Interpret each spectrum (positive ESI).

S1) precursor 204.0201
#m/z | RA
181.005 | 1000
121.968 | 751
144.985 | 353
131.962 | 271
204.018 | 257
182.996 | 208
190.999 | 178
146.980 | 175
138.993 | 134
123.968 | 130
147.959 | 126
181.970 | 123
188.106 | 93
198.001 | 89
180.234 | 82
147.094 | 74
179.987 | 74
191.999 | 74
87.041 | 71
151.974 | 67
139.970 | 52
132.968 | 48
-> Reads as iron adduct ion (FeC5H12N2O3+). Confidence 0.84. RT = 14.6 min

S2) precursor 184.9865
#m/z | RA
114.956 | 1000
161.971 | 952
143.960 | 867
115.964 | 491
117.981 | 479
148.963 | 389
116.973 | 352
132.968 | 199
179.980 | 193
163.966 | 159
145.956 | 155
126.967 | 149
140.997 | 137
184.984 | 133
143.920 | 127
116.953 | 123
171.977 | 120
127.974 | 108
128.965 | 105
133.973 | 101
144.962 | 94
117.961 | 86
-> Reads as inorganic or metal-containing ion. Confidence 0.80. RT = 14.7 min

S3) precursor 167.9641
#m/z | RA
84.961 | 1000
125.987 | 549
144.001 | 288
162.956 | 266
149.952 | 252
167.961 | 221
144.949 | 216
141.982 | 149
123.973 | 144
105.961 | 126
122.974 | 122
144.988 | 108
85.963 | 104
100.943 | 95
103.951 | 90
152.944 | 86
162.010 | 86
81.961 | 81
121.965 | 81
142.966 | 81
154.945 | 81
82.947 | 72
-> Reads as inorganic or metal-containing ion. Confidence 0.80. RT = 14.7 min

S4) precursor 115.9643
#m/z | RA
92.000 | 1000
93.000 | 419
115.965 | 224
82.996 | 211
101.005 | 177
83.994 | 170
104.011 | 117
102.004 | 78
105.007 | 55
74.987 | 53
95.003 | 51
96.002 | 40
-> Reads as inorganic or metal-containing ion. A better scan would help confirm this. Confidence 0.78. RT = 14.7 min

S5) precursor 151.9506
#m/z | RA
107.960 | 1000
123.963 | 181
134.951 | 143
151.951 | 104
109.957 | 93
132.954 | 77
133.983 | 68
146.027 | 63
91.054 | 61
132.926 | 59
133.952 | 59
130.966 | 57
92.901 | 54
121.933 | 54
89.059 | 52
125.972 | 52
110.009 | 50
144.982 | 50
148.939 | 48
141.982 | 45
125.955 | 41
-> Reads as inorganic or metal-containing ion. Confidence 0.80. RT = 14.7 min

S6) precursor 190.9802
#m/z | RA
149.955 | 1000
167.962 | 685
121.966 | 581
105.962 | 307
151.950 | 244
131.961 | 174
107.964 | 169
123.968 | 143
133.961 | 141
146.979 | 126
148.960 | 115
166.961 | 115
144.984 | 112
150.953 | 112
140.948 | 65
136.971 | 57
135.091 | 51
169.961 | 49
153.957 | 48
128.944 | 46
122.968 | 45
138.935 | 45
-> Reads as inorganic or metal-containing ion. Confidence 0.80. RT = 14.7 min

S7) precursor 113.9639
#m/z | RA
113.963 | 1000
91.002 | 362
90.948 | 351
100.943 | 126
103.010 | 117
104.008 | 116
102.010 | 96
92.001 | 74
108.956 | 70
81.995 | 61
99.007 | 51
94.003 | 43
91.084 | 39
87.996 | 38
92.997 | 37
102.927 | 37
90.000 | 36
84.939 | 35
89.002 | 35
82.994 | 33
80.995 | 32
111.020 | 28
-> Reads as iron adduct ion (FeC2H4NO+). A better scan would help confirm this. Confidence 0.94. RT = 14.7 min

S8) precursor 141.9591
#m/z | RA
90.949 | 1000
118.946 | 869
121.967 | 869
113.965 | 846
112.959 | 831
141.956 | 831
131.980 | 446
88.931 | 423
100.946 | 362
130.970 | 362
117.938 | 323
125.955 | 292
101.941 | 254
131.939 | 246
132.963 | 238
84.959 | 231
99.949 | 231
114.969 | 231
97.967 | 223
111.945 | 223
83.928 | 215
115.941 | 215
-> Reads as inorganic or metal-containing ion. A better scan would help confirm this. Confidence 0.77. RT = 14.8 min

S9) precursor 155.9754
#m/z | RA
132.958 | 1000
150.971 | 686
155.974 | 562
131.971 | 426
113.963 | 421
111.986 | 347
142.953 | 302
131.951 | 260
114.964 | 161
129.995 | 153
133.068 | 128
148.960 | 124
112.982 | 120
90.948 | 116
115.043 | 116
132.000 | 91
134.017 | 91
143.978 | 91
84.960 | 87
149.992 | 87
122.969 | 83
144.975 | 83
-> Reads as iron adduct ion (FeC4H6NO2+). A better scan would help confirm this. Confidence 0.95. RT = 14.8 min

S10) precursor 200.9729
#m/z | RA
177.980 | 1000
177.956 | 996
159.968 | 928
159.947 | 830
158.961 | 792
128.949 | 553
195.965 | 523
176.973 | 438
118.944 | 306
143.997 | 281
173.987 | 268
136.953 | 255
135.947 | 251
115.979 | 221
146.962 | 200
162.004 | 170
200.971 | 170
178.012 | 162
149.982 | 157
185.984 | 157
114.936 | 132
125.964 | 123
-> Reads as inorganic or metal-containing ion. Confidence 0.80. RT = 14.9 min

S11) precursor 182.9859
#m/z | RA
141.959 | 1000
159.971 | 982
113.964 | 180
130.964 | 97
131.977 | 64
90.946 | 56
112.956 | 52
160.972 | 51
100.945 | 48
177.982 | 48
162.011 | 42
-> Reads as inorganic or metal-containing ion. Confidence 0.80. RT = 14.9 min

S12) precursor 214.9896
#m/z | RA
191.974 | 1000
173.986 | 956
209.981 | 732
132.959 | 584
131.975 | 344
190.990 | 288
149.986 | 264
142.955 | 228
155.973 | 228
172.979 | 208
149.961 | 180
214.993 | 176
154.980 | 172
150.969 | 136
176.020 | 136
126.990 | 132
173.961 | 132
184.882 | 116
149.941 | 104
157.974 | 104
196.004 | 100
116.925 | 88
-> Reads as inorganic or metal-containing ion. Confidence 0.80. RT = 14.9 min

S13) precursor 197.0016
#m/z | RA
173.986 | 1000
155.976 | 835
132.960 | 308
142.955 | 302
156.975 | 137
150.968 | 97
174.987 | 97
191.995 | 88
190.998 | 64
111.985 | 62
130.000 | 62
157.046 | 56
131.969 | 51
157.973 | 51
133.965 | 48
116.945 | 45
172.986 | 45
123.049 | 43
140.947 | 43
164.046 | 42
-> Reads as inorganic or metal-containing ion. Confidence 0.80. RT = 14.9 min

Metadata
Organism or sample type: Citrus sinensis
Mass spectrometer: maXis 4G
Preparation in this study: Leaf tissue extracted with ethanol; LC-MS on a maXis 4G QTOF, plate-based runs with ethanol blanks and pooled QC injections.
Study design: Leaf metabolomics of Valencia orange and Citron plants in relation to huanglongbing (HLB, citrus greening) infection. Healthy, symptomatic and asymptomatic infected leaves are compared in ethanol extracts.
Run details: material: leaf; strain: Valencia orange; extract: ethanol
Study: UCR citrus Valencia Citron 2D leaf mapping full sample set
